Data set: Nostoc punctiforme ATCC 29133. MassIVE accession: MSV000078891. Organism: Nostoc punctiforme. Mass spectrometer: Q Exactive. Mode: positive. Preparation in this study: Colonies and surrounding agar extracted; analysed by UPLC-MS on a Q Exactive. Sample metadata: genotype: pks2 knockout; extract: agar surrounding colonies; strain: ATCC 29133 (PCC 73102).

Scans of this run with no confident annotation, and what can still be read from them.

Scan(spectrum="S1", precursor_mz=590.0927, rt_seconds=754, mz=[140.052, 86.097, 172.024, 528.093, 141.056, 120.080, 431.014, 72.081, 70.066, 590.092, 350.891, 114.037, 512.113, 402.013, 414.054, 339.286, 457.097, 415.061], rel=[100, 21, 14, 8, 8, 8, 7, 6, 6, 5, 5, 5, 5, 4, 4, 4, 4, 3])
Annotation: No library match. No confident formula. Low-mass fragments fit 120.080 C8H10N+, 86.097 C5H12N+, 72.081 C4H10N+, 70.066 C4H8N+. Commonly read as 86.097 (leucine or isoleucine immonium), though other structures fit.

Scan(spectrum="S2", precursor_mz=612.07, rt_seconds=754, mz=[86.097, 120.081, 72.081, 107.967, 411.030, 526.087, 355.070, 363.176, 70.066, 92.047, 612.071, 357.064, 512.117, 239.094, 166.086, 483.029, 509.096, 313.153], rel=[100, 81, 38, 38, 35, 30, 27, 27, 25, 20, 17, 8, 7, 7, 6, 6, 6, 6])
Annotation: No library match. No confident formula. Low-mass fragments fit 120.081 C8H10N+, 86.097 C5H12N+, 72.081 C4H10N+, 70.066 C4H8N+. Commonly read as 120.081 (phenylalanine immonium), 86.097 (leucine or isoleucine immonium), 70.066 (proline immonium), though other structures fit.

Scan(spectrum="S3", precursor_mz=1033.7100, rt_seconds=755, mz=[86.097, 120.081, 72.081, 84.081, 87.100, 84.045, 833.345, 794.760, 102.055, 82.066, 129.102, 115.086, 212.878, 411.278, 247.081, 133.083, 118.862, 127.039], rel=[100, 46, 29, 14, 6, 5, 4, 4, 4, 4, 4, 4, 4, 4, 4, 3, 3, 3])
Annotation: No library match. No confident formula. Low-mass fragments fit 120.081 C8H10N+, 86.097 C5H12N+, 84.081 C5H10N+, 72.081 C4H10N+. Commonly read as 120.081 (phenylalanine immonium), 86.097 (leucine or isoleucine immonium), though other structures fit.

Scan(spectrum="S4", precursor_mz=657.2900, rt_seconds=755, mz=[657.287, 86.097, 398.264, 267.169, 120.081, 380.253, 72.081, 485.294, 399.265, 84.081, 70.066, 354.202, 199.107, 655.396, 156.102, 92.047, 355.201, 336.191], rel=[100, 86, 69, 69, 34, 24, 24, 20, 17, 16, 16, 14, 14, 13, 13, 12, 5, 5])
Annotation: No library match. No confident formula. Low-mass fragments fit 120.081 C8H10N+, 86.097 C5H12N+, 84.081 C5H10N+, 72.081 C4H10N+, 70.066 C4H8N+. Commonly read as 120.081 (phenylalanine immonium), 86.097 (leucine or isoleucine immonium), 84.081 (lysine or pipecolate immonium), though other structures fit.

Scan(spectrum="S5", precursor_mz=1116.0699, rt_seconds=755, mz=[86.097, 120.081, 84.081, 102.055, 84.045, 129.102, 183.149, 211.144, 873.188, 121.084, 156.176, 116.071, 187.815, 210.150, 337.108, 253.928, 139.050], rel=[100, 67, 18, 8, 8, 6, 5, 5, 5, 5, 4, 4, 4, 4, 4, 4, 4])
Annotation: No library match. No confident formula. Low-mass fragments fit 120.081 C8H10N+, 102.055 C4H8NO2+, 86.097 C5H12N+, 84.081 C5H10N+, 84.045 C4H6NO+. Commonly read as 120.081 (phenylalanine immonium), 86.097 (leucine or isoleucine immonium), 84.081 (lysine or pipecolate immonium), though other structures fit.

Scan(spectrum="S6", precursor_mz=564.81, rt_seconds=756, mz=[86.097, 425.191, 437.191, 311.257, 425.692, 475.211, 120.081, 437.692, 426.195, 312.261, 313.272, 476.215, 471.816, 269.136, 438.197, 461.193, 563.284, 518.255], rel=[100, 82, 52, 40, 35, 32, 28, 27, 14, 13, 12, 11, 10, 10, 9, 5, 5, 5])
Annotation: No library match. No confident formula. Low-mass fragments fit 120.081 C8H10N+, 86.097 C5H12N+. Commonly read as 120.081 (phenylalanine immonium), 86.097 (leucine or isoleucine immonium), though other structures fit.

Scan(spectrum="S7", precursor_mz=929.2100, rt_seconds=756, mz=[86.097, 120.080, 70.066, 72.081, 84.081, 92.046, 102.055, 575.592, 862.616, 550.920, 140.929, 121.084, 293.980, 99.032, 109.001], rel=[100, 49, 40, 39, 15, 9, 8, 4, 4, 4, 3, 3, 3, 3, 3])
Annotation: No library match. No confident formula. Low-mass fragments fit 120.080 C8H10N+, 86.097 C5H12N+, 84.081 C5H10N+, 72.081 C4H10N+, 70.066 C4H8N+. Commonly read as 120.080 (phenylalanine immonium), 86.097 (leucine or isoleucine immonium), 84.081 (lysine or pipecolate immonium), though other structures fit.

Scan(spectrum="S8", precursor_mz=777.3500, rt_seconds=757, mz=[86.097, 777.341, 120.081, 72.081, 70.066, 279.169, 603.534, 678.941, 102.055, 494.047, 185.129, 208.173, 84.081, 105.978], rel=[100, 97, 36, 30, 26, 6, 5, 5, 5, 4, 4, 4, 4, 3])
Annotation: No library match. No confident formula. Low-mass fragments fit 120.081 C8H10N+, 102.055 C4H8NO2+, 86.097 C5H12N+, 72.081 C4H10N+, 70.066 C4H8N+. Commonly read as 120.081 (phenylalanine immonium), 86.097 (leucine or isoleucine immonium), 70.066 (proline immonium), though other structures fit.

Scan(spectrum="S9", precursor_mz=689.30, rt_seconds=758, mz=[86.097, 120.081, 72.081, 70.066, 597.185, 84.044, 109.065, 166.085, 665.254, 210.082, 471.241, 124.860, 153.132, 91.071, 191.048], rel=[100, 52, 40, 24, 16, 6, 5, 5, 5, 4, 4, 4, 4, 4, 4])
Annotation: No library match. No confident formula. Low-mass fragments fit 120.081 C8H10N+, 86.097 C5H12N+, 84.044 C4H6NO+, 72.081 C4H10N+, 70.066 C4H8N+. Commonly read as 120.081 (phenylalanine immonium), 86.097 (leucine or isoleucine immonium), 70.066 (proline immonium), though other structures fit.

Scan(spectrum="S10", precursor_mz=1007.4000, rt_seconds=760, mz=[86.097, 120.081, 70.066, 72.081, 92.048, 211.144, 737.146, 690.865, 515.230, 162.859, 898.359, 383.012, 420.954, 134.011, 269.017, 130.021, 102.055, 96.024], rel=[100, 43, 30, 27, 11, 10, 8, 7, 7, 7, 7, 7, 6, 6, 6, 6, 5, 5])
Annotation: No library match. No confident formula. Low-mass fragments fit 120.081 C8H10N+, 102.055 C4H8NO2+, 86.097 C5H12N+, 72.081 C4H10N+, 70.066 C4H8N+. Commonly read as 120.081 (phenylalanine immonium), 86.097 (leucine or isoleucine immonium), 70.066 (proline immonium), though other structures fit.

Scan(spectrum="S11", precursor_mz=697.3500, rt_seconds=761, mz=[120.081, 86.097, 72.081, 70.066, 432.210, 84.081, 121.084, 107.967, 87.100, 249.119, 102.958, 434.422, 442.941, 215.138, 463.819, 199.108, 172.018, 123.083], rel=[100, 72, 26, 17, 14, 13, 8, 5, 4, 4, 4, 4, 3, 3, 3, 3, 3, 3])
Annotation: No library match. No confident formula. Low-mass fragments fit 120.081 C8H10N+, 86.097 C5H12N+, 84.081 C5H10N+, 72.081 C4H10N+, 70.066 C4H8N+. Commonly read as 120.081 (phenylalanine immonium), 86.097 (leucine or isoleucine immonium), 70.066 (proline immonium), though other structures fit.

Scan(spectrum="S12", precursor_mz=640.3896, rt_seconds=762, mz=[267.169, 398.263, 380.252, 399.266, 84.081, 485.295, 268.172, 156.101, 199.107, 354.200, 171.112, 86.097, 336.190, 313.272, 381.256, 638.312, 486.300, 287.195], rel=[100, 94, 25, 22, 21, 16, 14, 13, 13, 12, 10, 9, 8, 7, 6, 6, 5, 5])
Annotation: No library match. No confident formula. Low-mass fragments fit 86.097 C5H12N+, 84.081 C5H10N+. Commonly read as 84.081 (lysine or pipecolate immonium), though other structures fit.

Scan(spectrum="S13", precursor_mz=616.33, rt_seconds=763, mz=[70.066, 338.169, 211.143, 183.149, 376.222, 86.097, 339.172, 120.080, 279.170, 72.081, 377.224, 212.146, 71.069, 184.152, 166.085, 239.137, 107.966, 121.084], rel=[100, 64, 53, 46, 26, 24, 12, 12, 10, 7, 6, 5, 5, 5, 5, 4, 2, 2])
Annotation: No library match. No confident formula. Low-mass fragments fit 120.080 C8H10N+, 86.097 C5H12N+, 72.081 C4H10N+, 70.066 C4H8N+. Commonly read as 86.097 (leucine or isoleucine immonium), 70.066 (proline immonium), though other structures fit.

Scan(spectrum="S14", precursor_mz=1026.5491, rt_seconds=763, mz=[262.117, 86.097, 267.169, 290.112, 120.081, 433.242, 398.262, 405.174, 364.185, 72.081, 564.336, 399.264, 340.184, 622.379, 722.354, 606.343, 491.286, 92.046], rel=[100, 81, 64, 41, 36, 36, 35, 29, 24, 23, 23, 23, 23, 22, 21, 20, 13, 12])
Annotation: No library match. No confident formula. Low-mass fragments fit 120.081 C8H10N+, 86.097 C5H12N+, 72.081 C4H10N+. Commonly read as 120.081 (phenylalanine immonium), 86.097 (leucine or isoleucine immonium), though other structures fit.

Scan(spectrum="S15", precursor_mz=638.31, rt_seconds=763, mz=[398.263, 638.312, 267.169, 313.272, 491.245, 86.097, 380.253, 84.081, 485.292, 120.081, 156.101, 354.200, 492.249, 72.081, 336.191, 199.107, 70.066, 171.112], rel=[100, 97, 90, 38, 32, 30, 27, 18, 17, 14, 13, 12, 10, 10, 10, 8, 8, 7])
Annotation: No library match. No confident formula. Low-mass fragments fit 120.081 C8H10N+, 86.097 C5H12N+, 84.081 C5H10N+, 72.081 C4H10N+, 70.066 C4H8N+. Commonly read as 86.097 (leucine or isoleucine immonium), 84.081 (lysine or pipecolate immonium), though other structures fit.

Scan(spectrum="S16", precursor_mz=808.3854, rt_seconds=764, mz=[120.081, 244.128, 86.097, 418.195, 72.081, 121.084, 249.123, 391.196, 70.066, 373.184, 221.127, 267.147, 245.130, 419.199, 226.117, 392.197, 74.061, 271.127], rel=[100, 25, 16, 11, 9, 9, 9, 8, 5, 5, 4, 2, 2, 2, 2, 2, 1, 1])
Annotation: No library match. No confident formula. Low-mass fragments fit 120.081 C8H10N+, 86.097 C5H12N+, 72.081 C4H10N+, 70.066 C4H8N+. Commonly read as 120.081 (phenylalanine immonium), 86.097 (leucine or isoleucine immonium), though other structures fit.

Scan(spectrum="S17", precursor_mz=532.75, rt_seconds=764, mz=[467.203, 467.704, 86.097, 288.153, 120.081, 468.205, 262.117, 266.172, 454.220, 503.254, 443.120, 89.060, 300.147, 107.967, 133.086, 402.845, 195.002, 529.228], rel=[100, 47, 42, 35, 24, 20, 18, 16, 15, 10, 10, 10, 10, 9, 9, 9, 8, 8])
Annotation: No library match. No confident formula. Low-mass fragments fit 120.081 C8H10N+, 89.060 C4H9O2+, 86.097 C5H12N+. Commonly read as 120.081 (phenylalanine immonium), 86.097 (leucine or isoleucine immonium), though other structures fit.

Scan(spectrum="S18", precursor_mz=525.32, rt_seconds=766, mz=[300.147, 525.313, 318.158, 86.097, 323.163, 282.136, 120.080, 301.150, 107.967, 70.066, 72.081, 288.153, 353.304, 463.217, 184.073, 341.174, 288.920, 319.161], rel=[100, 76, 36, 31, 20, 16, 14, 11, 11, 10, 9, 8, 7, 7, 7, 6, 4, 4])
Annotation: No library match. No confident formula. Low-mass fragments fit 86.097 C5H12N+, 72.081 C4H10N+, 70.066 C4H8N+.

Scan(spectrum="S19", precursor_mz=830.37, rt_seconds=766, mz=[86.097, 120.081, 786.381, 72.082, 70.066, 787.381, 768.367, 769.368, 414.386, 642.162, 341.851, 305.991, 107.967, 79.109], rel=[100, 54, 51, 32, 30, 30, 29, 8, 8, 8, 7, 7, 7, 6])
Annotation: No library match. No confident formula. Low-mass fragments fit 120.081 C8H10N+, 86.097 C5H12N+, 72.082 C4H10N+, 70.066 C4H8N+. Commonly read as 120.081 (phenylalanine immonium), 86.097 (leucine or isoleucine immonium), 70.066 (proline immonium), though other structures fit.

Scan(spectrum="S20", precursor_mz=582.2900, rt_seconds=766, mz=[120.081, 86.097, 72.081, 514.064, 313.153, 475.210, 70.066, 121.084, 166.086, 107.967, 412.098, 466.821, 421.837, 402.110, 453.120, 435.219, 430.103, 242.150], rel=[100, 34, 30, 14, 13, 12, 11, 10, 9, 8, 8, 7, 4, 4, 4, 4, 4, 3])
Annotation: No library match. No confident formula. Low-mass fragments fit 120.081 C8H10N+, 86.097 C5H12N+, 72.081 C4H10N+, 70.066 C4H8N+. Commonly read as 120.081 (phenylalanine immonium), 86.097 (leucine or isoleucine immonium), though other structures fit.

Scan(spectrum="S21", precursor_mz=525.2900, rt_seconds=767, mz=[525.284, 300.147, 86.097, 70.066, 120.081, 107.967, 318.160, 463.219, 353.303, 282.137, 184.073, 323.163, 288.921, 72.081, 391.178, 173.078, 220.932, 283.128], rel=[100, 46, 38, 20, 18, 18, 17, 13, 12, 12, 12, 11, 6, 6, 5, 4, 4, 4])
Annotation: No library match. No confident formula. Low-mass fragments fit 120.081 C8H10N+, 86.097 C5H12N+, 72.081 C4H10N+, 70.066 C4H8N+. Commonly read as 120.081 (phenylalanine immonium), 70.066 (proline immonium), though other structures fit.

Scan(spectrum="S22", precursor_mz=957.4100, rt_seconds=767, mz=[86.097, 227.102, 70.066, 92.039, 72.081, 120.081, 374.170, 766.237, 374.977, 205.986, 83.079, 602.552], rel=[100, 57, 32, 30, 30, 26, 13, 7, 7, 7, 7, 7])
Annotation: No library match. No confident formula. Low-mass fragments fit 120.081 C8H10N+, 86.097 C5H12N+, 72.081 C4H10N+, 70.066 C4H8N+. Commonly read as 120.081 (phenylalanine immonium), 86.097 (leucine or isoleucine immonium), 70.066 (proline immonium), though other structures fit.

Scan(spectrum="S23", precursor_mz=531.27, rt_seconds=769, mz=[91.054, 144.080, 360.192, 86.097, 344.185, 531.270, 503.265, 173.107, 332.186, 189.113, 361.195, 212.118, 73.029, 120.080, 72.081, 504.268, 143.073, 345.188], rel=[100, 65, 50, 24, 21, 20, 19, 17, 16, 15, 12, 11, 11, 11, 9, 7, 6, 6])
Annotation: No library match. No confident formula. Low-mass fragments fit 120.080 C8H10N+, 91.054 C7H7+, 86.097 C5H12N+, 73.029 C3H5O2+, 72.081 C4H10N+. Commonly read as 91.054 (benzyl or tropylium), 86.097 (leucine or isoleucine immonium), though other structures fit.

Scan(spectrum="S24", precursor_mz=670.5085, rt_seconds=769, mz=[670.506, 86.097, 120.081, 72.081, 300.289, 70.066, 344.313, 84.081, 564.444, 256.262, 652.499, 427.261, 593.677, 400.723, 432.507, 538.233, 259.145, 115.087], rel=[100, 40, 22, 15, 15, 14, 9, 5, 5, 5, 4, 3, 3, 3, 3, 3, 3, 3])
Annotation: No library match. No confident formula. Low-mass fragments fit 120.081 C8H10N+, 86.097 C5H12N+, 84.081 C5H10N+, 72.081 C4H10N+, 70.066 C4H8N+. Commonly read as 120.081 (phenylalanine immonium), 86.097 (leucine or isoleucine immonium), 70.066 (proline immonium), though other structures fit.

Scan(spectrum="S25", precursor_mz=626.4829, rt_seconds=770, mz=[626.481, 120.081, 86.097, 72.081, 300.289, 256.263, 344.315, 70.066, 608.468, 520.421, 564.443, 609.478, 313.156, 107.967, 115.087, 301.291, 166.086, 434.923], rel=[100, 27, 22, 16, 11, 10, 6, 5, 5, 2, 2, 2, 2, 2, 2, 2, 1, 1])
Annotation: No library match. No confident formula. Low-mass fragments fit 120.081 C8H10N+, 115.087 C5H11N2O+, 86.097 C5H12N+, 72.081 C4H10N+, 70.066 C4H8N+. Commonly read as 120.081 (phenylalanine immonium), 86.097 (leucine or isoleucine immonium), 70.066 (proline immonium), though other structures fit.
